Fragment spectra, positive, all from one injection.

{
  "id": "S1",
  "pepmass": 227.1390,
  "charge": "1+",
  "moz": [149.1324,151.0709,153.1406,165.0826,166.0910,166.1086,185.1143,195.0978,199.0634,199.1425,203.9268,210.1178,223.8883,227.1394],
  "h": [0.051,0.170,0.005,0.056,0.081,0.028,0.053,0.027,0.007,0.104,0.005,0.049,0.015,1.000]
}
Ion formula probably C11H19N2O3+. A better scan would help confirm this. Observed at 89 s.

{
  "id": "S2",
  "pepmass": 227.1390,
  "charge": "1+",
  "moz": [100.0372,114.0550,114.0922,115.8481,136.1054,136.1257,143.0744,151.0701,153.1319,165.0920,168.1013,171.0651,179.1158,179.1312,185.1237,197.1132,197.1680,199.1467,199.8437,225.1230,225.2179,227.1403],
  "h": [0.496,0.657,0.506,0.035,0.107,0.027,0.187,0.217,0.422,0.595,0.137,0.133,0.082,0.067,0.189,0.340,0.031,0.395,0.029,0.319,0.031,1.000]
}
Composition C11H19N2O3+; not identified further. A better scan would help confirm this. Observed at 89 s.

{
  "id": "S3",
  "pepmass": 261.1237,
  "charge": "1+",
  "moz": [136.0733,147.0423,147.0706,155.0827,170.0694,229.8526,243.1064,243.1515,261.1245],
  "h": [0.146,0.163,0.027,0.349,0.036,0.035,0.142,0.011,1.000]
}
Ion formula probably C14H17N2O3+. A better scan would help confirm this. Observed at 91 s.

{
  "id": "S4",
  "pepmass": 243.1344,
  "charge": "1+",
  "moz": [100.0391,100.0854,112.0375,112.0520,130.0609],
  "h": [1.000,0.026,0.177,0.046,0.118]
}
Likely formula C11H18N2O4 ([M+H]+, ion C11H19N2O4+). Observed at 95 s.
Chance of each structure for C11H18N2O4 [M+H]+: UNII-73HDP58ZFK, CC(=O)N(O)CCCCCN1C(=O)CCC1=O: 0.14; not listed: 0.86
Peak formulas, by exact mass: 100.0391 C4H6NO2+ (loss of C7H13NO2)

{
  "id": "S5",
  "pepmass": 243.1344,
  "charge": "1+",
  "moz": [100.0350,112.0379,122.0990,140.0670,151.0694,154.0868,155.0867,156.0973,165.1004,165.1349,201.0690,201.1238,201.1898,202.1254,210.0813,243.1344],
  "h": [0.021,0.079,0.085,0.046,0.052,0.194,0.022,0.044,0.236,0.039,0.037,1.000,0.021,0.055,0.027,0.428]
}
Ion formula probably C11H19N2O4+. A better scan would help confirm this. Observed at 96 s.
Peak formulas, by exact mass: 243.1344 C11H19N2O4+ (precursor); 201.1238 C9H17N2O3+ (loss of C2H2O); 154.0868 C8H12NO2+ (loss of C3H7NO2); 112.0379 C5H6NO2+ (loss of C6H13NO2)

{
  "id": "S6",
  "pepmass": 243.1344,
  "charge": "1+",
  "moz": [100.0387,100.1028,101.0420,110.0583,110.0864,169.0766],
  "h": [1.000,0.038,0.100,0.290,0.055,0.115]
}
Likely formula C11H18N2O4 ([M+H]+, ion C11H19N2O4+). Observed at 97 s.
Peak formulas, by exact mass: 100.0387 C4H6NO2+ (loss of C7H13NO2)

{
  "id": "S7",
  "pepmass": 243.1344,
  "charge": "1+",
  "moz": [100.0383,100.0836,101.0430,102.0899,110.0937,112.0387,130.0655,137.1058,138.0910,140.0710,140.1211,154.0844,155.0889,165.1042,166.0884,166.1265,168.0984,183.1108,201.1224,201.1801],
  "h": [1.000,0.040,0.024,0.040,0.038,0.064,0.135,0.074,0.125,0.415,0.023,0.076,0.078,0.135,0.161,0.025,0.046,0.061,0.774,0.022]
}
Likely formula C11H18N2O4 ([M+H]+, ion C11H19N2O4+). Observed at 98 s.
Chance of each structure for C11H18N2O4 [M+H]+: UNII-73HDP58ZFK, CC(=O)N(O)CCCCCN1C(=O)CCC1=O: 0.11; not listed: 0.89
Peak formulas, by exact mass: 201.1224 C9H17N2O3+ (loss of C2H2O); 140.0710 C7H10NO2+ (loss of C4H9NO2); 138.0910 C8H12NO+ (loss of C3H7NO3); 130.0655 C9H8N+ (loss of C2H11NO4); 112.0387 C5H6NO2+ (loss of C6H13NO2); 102.0899 C5H12NO+ (loss of C6H7NO3); 100.0383 C4H6NO2+ (loss of C7H13NO2)

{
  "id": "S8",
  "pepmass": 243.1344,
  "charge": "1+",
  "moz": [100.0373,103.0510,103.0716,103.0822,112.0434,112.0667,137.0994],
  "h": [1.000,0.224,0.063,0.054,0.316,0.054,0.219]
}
Ion formula probably C11H19N2O4+. Some main peaks are unassigned, so the spectrum may be mixed. Observed at 98 s.

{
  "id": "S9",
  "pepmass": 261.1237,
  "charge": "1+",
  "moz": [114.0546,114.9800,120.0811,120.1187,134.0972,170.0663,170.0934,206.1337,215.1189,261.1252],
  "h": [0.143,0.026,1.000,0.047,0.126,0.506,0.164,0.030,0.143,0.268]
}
Tentatively cyclo(Phe-4-Hyp), O=C1C(Cc2ccccc2)N=C(O)C2CC(O)CN12 (C14H16N2O3, [M+H]+). Class: Carboxylic acids and derivatives. Observed at 104 s.
Chance of each structure for C14H16N2O3 [M+H]+: cyclo(Phe-4-Hyp), O=C1C(Cc2ccccc2)N=C(O)C2CC(O)CN12: 0.66; cyclo(-L-Phe-D-6-Hyp), O=C1C(Cc2ccccc2)N=C(O)C2(O)CCCN12: 0.10; not listed: 0.24
Peak formulas, by exact mass: 261.1252 C14H17N2O3+ (precursor); 215.1189 C13H15N2O+ (loss of CH2O2); 134.0972 C9H12N+ (loss of C5H5NO3); 120.0811 C8H10N+ (loss of C6H7NO3); 114.0546 C5H8NO2+ (loss of C9H9NO)

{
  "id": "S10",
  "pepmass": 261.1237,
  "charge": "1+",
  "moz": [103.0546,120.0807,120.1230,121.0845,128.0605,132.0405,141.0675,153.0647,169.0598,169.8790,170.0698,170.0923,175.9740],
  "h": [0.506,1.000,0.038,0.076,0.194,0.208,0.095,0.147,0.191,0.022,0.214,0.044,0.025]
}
Likely cyclo(Phe-4-Hyp), O=C1C(Cc2ccccc2)N=C(O)C2CC(O)CN12 (C14H16N2O3, [M+H]+). Class: Carboxylic acids and derivatives. Observed at 104 s.
Chance of each structure for C14H16N2O3 [M+H]+: cyclo(Phe-4-Hyp), O=C1C(Cc2ccccc2)N=C(O)C2CC(O)CN12: 0.78; cyclo(-L-Phe-D-6-Hyp), O=C1C(Cc2ccccc2)N=C(O)C2(O)CCCN12: 0.05; not listed: 0.17
Peak formulas, by exact mass: 169.0598 C7H9N2O3+ (*C1N=C(O)C2CC(O)CN2C1=O); 153.0647 C7H9N2O2+ (loss of C7H8O); 120.0807 C8H10N+ phenylalanine immonium; 103.0546 C8H7+ (loss of C6H10N2O3)

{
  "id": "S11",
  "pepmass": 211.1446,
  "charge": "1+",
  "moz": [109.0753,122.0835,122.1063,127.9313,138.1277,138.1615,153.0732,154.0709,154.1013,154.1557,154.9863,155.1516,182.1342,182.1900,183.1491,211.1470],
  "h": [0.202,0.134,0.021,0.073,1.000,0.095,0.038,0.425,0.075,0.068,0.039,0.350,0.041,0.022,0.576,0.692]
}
Mass differences fit CO to 183.1491. By mass alone: 138.1277 C9H16N+, 109.0753 C6H9N2+. No formula scored well. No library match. Observed at 105 s.

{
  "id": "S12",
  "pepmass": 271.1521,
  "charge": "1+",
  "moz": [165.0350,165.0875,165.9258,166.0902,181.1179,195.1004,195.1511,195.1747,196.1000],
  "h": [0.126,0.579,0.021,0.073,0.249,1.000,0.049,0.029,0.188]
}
No formula scored well. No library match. Observed at 119 s.

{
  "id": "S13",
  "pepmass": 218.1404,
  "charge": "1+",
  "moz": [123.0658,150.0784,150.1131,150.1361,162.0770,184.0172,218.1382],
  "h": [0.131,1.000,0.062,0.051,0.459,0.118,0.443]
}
Composition C11H16N5+; not identified further. A better scan would help confirm this. Observed at 119 s.

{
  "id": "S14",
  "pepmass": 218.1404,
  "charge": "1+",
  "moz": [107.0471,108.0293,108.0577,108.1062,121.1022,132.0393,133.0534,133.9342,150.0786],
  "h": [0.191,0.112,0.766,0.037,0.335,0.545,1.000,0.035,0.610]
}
Composition C11H16N5+; not identified further. A better scan would help confirm this. Some main peaks are unassigned, so the spectrum may be mixed. Observed at 119 s.

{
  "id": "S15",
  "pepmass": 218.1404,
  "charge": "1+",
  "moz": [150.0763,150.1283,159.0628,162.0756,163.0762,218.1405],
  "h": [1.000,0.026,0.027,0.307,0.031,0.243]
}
Tentatively 9-methyl-N-(3-methylbut-2-enyl)purin-6-amine, CC(C)=CCNc1ncnc2c1ncn2C (C11H15N5, [M+H]+). Observed at 120 s.
Chance of each structure for C11H15N5 [M+H]+: 9-methyl-N-(3-methylbut-2-enyl)purin-6-amine, CC(C)=CCNc1ncnc2c1ncn2C: 0.50; CC(C)=CCNc1ncnc2c1cnn2C: 0.07; 7-methyl-N-(3-methylbut-2-enyl)purin-6-amine, CC(C)=CCNc1ncnc2ncn(C)c12: 0.07; not listed: 0.36
Peak formulas, by exact mass: 218.1405 C11H16N5+ (precursor); 150.0763 C6H8N5+ (loss of C5H8)

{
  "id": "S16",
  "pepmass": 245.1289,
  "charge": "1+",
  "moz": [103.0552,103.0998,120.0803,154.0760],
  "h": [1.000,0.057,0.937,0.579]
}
Tentatively cyclo(L-Phe-D-Pro), O=C1NC(Cc2ccccc2)C(=O)N2CCCC12 or a related isomer (C14H16N2O2, [M+H]+). Observed at 122 s.
Chance of each structure for C14H16N2O2 [M+H]+: cyclo(L-Phe-D-Pro), O=C1NC(Cc2ccccc2)C(=O)N2CCCC12: 0.52; not listed: 0.48
Peak formulas, by exact mass: 120.0803 C8H10N+ (loss of C6H7NO2); 103.0552 C8H7+ (loss of C6H10N2O2)

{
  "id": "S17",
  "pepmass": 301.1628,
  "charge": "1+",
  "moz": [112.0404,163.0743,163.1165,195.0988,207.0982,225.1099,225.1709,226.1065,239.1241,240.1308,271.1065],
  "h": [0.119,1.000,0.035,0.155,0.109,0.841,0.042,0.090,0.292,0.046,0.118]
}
Likely formula C11H20N6O4 ([M+H]+, ion C11H21N6O4+). Observed at 126 s.
Chance of each structure: COCNc1nc(N(CO)COC)nc(N(CO)COC)n1 as [M+H-H2O]+: 0.18; COCNc1nc(NC(C)=O)nc(N(COC)COC)n1 as [M+H]+: 0.07; COCN(CO)c1nc(NCO)nc(N(COC)COC)n1 as [M+H-H2O]+: 0.06; COCNc1nc(N(C)COC)nc(N(C=O)COC)n1 as [M+H]+: 0.04; not listed: 0.65
Peak formulas, by exact mass: 239.1241 C9H15N6O2+ (loss of C2H6O2); 225.1099 C8H13N6O2+ (loss of C3H8O2); 207.0982 C8H11N6O+ (loss of C3H10O3); 195.0988 C7H11N6O+ (loss of C4H10O3)

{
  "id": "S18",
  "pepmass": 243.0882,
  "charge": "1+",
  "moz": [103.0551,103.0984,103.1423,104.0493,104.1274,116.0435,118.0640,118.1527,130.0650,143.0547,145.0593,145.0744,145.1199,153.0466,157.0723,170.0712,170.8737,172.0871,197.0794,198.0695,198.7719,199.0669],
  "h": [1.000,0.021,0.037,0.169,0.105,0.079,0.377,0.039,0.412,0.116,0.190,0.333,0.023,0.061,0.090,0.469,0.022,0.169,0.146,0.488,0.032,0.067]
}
Tentatively lumichrome, Cc1cc2nc3[nH]c(=O)[nH]c(=O)c3nc2cc1C or a related isomer (C12H10N4O2, [M+H]+). Class: Pteridines and derivatives. A better scan would help confirm this. Observed at 132 s.
Chance of each structure for C12H10N4O2 [M+H]+: lumichrome, Cc1cc2nc3[nH]c(=O)[nH]c(=O)c3nc2cc1C: 0.42; 6,7-dimethyl-1H-benzo[g]pteridine-2,4-dione, Cc1ccc2nc3[nH]c(=O)[nH]c(=O)c3nc2c1C: 0.04; not listed: 0.54
Peak formulas, by exact mass: 172.0871 C10H10N3+ (loss of C2HNO2); 170.0712 C10H8N3+ (loss of C2H3NO2); 130.0650 C9H8N+ (loss of C3H3N3O2); 118.0640 C8H8N+ (loss of C4H3N3O2); 104.0493 C7H6N+ (loss of C5H5N3O2); 103.0551 C8H7+ (loss of C4H4N4O2)

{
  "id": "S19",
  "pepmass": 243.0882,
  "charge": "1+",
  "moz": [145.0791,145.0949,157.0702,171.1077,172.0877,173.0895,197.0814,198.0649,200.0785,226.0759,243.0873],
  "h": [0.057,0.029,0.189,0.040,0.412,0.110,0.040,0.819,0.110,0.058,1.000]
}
Likely lumichrome, Cc1cc2nc3[nH]c(=O)[nH]c(=O)c3nc2cc1C (C12H10N4O2, [M+H]+). A better scan would help confirm this. Observed at 134 s.
Chance of each structure for C12H10N4O2 [M+H]+: lumichrome, Cc1cc2nc3[nH]c(=O)[nH]c(=O)c3nc2cc1C: 0.74; 6,9-dimethyl-1H-benzo[g]pteridine-2,4-dione, Cc1ccc(C)c2nc3c(=O)[nH]c(=O)[nH]c3nc12: 0.05; not listed: 0.21
Peak formulas, by exact mass: 243.0873 C12H11N4O2+ (precursor); 198.0649 C11H8N3O+ (loss of CH3NO); 197.0814 C11H9N4+ (loss of CH2O2); 172.0877 C10H10N3+ (loss of C2HNO2)

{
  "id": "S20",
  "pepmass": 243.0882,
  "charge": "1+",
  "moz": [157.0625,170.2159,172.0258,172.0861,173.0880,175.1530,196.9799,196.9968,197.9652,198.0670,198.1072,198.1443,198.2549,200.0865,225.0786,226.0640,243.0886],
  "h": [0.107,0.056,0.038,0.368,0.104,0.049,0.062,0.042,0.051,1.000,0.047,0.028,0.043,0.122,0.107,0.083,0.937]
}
[M+H]+ of C12H10N4O2: lumichrome, Cc1cc2nc3[nH]c(=O)[nH]c(=O)c3nc2cc1C. Class: Pteridines and derivatives. A better scan would help confirm this. Observed at 135 s.
Chance of each structure for C12H10N4O2 [M+H]+: lumichrome, Cc1cc2nc3[nH]c(=O)[nH]c(=O)c3nc2cc1C: 0.91; not listed: 0.09
Peak formulas, by exact mass: 243.0886 C12H11N4O2+ (precursor); 198.0670 C11H8N3O+ (loss of CH3NO); 172.0861 C10H10N3+ (loss of C2HNO2); 157.0625 C9H7N3+•

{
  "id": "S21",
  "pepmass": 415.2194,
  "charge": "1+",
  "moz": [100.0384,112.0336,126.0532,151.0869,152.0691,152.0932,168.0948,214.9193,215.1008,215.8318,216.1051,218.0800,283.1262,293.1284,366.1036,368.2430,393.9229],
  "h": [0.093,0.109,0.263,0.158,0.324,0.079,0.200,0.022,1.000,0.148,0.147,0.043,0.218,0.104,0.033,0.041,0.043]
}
Likely formula C18H30N4O7 ([M+H]+, ion C18H31N4O7+). Observed at 136 s.
Chance of each structure for C18H30N4O7 [M+H]+: O=C1CCNC(=O)CCC(=O)N(O)CCCCCNC(=O)CCC(=O)N(O)CC1 (in silico): 0.13; not listed: 0.87
Peak formulas, by exact mass: 218.0800 C12H12NO3+ (loss of C6H19N3O4); 215.1008 C9H15N2O4+; 151.0869 C8H11N2O+; 126.0532 C4H6N4O+•; 100.0384 C4H6NO2+

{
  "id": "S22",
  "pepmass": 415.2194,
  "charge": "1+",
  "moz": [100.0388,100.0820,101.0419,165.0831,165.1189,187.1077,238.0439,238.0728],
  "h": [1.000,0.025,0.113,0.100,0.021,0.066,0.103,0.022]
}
Likely formula C18H30N4O7 ([M+H]+, ion C18H31N4O7+). A better scan would help confirm this. Observed at 136 s.
Peak formulas, by exact mass: 187.1077 C8H15N2O3+; 100.0388 C4H6NO2+

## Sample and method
Sample origin: Salinispora vitiensis
Acquired on: 6520 Quadrupole Time-of-Flight LC/MS
Strain: CNT_148
Setting: isolation site: Fiji
Time: day 12
Medium: A1 medium
Extract: ethyl acetate
Dataset: Salinispora chemotyping project
